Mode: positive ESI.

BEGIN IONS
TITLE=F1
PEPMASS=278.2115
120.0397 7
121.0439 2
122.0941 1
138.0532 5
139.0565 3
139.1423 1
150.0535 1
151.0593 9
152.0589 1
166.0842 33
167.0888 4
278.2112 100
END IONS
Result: Tentatively 2-Ethylhexyl 4-(dimethylamino)benzoate, CCCCC(CC)COC(=O)c1ccc(N(C)C)cc1 (C17H27NO2, [M+H]+). A better scan would help confirm this. Estimated probability 0.53. RT 5.2 min.
Peaks: 138.0532 = C7H8NO2+ (loss of C10H20); 166.0842 = C9H12NO2+ (loss of C8H16); 278.2112 = C17H28NO2+ precursor
Ranked candidates for C17H27NO2 [M+H]+: 0.53 2-Ethylhexyl 4-(dimethylamino)benzoate, CCCCC(CC)COC(=O)c1ccc(N(C)C)cc1; 0.07 Terbucarb, CNC(=O)Oc1c(C(C)(C)C)cc(C)cc1C(C)(C)C; 0.40 not listed

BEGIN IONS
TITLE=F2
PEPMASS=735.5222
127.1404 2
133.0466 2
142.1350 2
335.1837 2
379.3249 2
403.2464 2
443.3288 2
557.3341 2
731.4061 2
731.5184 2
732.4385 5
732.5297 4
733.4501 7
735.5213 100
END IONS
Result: Ion formula probably C37H76NaO12+. This ion alone may not settle the call. RT 5.4 min.

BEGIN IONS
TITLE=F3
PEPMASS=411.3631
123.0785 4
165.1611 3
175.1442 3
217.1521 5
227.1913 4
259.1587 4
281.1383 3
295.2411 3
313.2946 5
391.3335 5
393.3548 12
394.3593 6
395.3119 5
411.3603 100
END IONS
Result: Ion formula probably C29H47O+. A better scan would help confirm this. RT 5.3 min.

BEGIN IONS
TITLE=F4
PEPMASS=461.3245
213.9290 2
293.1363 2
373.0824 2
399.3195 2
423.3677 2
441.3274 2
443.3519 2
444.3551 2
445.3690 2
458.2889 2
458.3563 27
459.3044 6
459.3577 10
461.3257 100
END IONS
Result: Ion formula probably C28H45O5+. A better scan would help confirm this. RT 5.3 min.

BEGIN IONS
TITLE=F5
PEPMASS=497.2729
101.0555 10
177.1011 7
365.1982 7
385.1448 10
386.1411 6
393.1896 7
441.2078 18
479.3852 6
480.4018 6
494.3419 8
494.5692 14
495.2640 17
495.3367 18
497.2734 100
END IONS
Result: Ion formula probably C28H43NaO4P+. This ion alone may not settle the call. RT 5.2 min.

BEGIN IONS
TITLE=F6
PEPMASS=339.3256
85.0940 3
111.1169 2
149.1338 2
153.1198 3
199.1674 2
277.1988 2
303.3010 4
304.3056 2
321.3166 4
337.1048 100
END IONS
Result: Ion formula C22H43O2+; adduct and structure open. A better scan would help confirm this. Some main peaks are unassigned, so the spectrum may be mixed. RT 5.4 min.

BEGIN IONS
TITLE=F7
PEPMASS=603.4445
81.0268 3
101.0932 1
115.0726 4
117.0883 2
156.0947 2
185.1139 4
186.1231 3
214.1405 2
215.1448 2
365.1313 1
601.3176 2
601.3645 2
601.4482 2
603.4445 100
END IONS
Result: Ion formula C31H64NaO9+; adduct and structure open. This ion alone may not settle the call. RT 5.5 min.

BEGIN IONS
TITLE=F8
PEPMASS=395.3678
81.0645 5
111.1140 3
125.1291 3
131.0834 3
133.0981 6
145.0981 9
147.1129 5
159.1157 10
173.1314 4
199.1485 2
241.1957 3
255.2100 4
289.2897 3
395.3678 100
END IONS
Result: Ion formula probably C29H47+. A better scan would help confirm this. RT 5.1 min.

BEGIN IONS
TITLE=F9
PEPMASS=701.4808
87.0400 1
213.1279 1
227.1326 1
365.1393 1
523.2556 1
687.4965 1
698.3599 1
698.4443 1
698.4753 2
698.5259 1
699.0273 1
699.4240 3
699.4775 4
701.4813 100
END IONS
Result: Ion formula probably C36H70NaO11+. A better scan would help confirm this. RT 5.5 min.

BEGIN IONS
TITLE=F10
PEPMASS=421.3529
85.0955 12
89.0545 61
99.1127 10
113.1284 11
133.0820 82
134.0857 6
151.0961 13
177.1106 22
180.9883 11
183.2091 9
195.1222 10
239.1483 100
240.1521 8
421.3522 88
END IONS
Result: Ion formula C23H49O6+; adduct and structure open. A better scan would help confirm this. RT 5.0 min.

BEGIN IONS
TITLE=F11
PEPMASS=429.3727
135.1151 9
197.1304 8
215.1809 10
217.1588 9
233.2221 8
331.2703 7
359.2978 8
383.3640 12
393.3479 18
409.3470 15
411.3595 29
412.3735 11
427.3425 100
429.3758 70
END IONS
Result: Ion formula probably C29H49O2+. RT 5.5 min.

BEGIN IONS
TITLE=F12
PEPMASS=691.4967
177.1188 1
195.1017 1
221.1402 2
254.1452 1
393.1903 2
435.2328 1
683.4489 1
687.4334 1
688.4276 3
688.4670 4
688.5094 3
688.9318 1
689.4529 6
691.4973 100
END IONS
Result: Ion formula probably C35H72NaO11+. This ion alone may not settle the call. RT 5.4 min.

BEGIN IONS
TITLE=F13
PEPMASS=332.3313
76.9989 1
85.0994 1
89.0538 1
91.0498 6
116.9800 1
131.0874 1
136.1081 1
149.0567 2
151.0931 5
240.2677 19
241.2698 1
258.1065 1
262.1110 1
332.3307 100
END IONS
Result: [M]+ of C23H42N; probably Benzyl-dimethyl-tetradecylammonium, CCCCCCCCCCCCCC[N+](C)(C)Cc1ccccc1 or a near isomer. Class: Benzene and substituted derivatives. A better scan would help confirm this. Estimated probability 0.88. RT 5.1 min.
Peaks: 85.0994 = C6H13+; 240.2677 = C16H34N+ (loss of C7H8); 332.3307 = C23H42N+ precursor
Ranked candidates for C23H42N [M]+: 0.88 Benzyl-dimethyl-tetradecylammonium, CCCCCCCCCCCCCC[N+](C)(C)Cc1ccccc1; 0.12 not listed

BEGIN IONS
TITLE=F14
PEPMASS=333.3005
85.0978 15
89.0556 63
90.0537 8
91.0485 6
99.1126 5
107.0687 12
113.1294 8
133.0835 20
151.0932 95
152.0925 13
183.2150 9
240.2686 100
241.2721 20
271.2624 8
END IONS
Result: Ion formula probably C19H41O4+. RT 5.1 min.

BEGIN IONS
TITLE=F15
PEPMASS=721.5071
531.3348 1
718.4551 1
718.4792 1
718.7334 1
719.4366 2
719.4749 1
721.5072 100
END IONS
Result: Ion formula probably C36H74NaO12+. This ion alone may not settle the call. RT 5.1 min.

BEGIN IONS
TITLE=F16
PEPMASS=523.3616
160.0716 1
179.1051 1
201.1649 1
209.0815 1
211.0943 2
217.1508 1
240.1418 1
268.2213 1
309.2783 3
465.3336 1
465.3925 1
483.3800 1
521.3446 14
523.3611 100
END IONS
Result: Ion formula probably C28H52NaO7+. A better scan would help confirm this. RT 5.5 min.

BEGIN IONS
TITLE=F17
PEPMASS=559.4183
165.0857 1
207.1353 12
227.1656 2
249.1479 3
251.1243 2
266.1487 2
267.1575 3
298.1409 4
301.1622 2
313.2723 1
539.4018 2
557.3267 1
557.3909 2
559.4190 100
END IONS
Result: C29H60NaO8+; most likely C29H60O8 as [M+Na]+. No structure assigned. This ion alone may not settle the call. Estimated probability 0.87. RT 5.5 min.
Peaks: 227.1656 = C13H23O3+; 249.1479 = C15H21O3+; 313.2723 = C19H37O3+; 559.4190 = C29H60NaO8+ precursor

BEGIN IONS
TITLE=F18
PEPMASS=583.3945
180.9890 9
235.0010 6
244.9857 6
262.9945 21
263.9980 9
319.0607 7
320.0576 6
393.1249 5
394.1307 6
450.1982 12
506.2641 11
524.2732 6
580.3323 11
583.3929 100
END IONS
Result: Ion formula probably C34H56NaO6+. This ion alone may not settle the call. RT 5.3 min.

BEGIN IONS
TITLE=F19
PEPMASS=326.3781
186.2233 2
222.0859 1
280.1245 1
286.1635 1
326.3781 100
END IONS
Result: Ion formula probably C22H48N+. RT 5.5 min.

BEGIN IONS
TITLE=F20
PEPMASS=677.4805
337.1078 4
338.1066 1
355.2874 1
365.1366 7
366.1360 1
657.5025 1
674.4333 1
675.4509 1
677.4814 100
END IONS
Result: Ion formula probably C34H70NaO11+. This ion alone may not settle the call. RT 5.1 min.

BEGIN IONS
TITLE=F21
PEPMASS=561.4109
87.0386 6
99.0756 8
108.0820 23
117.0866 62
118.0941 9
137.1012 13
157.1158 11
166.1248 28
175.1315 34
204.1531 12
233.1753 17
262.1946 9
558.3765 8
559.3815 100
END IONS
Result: Ion formula probably C34H57O6+. A better scan would help confirm this. Some main peaks are unassigned, so the spectrum may be mixed. RT 5.3 min.

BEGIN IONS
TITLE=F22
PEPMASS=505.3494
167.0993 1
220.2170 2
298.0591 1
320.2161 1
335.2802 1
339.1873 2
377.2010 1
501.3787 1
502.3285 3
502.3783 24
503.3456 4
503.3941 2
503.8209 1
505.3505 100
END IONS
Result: Ion formula probably C28H50NaO6+. This ion alone may not settle the call. RT 5.3 min.

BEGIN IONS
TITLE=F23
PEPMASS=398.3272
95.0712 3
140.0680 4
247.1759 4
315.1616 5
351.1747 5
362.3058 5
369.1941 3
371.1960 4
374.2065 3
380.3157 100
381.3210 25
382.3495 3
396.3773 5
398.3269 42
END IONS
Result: Ion formula probably C23H44NO4+. A better scan would help confirm this. Estimated probability 0.80. RT 5.4 min.
Peaks: 362.3058 = C23H40NO2+ (loss of 2 H2O); 380.3157 = C23H42NO3+ (loss of H2O); 398.3269 = C23H44NO4+ precursor

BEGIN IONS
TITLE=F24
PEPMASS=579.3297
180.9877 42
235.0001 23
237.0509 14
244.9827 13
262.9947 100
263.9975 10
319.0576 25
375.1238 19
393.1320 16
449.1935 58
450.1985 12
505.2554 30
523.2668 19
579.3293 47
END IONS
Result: Ion formula probably C28H52O10P+. Estimated probability 0.67. RT 5.3 min.
Peaks: 180.9877 = C4H6O6P+; 237.0509 = C8H14O6P+; 244.9827 = C8H6O7P+; 393.1320 = C16H26O9P+ (loss of C12H26O); 449.1935 = C20H34O9P+ (loss of C8H18O); 505.2554 = C24H42O9P+ (loss of C4H10O); 523.2668 = C24H44O10P+ (loss of C4H8); 579.3293 = C28H52O10P+ precursor

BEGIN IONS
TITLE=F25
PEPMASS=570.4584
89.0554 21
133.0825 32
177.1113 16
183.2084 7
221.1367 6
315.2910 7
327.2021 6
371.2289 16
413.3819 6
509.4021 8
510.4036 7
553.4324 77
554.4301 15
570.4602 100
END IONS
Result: C29H64NO9+; most likely C29H60O9 as [M+NH4]+. No structure assigned. Class: Organooxygen compounds. A better scan would help confirm this. Estimated probability 0.93. RT 5.0 min.
Peaks: 177.1113 = C8H17O4+; 183.2084 = C13H27+; 221.1367 = C10H21O5+; 327.2021 = C14H31O8+; 371.2289 = C16H35O9+ (loss of C13H29N); 509.4021 = C27H57O8+ (loss of C2H7NO); 553.4324 = C29H61O9+ (loss of NH3); 570.4602 = C29H64NO9+ precursor
Ranked candidates for C29H60O9 [M+NH4]+: 0.25 CCCCCCCCCCCCCOCCOCCOCCOCCOCCOCCOCCOCCO; 0.09 CC(C)CCCCCCCCCCOCCOCCOCCOCCOCCOCCOCCOCCO; 0.66 not listed

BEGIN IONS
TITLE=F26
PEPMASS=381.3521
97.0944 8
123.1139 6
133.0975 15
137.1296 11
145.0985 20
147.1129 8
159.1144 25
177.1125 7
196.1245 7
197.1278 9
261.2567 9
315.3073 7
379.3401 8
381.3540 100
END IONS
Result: Ion formula probably C28H45+. A better scan would help confirm this. RT 5.1 min.

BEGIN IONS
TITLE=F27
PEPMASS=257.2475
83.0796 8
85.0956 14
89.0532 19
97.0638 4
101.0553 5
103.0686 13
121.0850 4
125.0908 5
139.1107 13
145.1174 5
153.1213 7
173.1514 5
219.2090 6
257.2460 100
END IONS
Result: Ion formula probably C16H33O2+. RT 5.4 min.

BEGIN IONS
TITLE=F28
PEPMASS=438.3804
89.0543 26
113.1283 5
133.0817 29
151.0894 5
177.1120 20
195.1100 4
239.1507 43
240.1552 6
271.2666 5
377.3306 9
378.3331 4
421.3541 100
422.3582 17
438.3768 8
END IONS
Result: C23H52NO6+; most likely C23H48O6 as [M+NH4]+. No structure assigned. A better scan would help confirm this. Estimated probability 0.72. RT 5.1 min.
Peaks: 421.3541 = C23H49O6+ (loss of NH3); 438.3768 = C23H52NO6+ precursor
Ranked candidates for C23H48O6 [M+NH4]+: 0.10 2-[2-[2-[2-(2-tridecoxyethoxy)ethoxy]ethoxy]ethoxy]ethanol, CCCCCCCCCCCCCOCCOCCOCCOCCOCCO; 0.03 CC(C)CCCCCCCCCCOCCOCCOCCOCCOCCO; 0.87 not listed

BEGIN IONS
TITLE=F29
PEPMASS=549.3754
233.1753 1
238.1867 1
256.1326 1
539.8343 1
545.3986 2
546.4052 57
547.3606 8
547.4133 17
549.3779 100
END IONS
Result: Ion formula probably C32H53O7+. A better scan would help confirm this. RT 5.2 min.

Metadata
Organism or sample type: Homo sapiens
Acquired on: maXis
Run details: material: skin; clinical group: healthy
Study: DrugMetabolism
Keywords: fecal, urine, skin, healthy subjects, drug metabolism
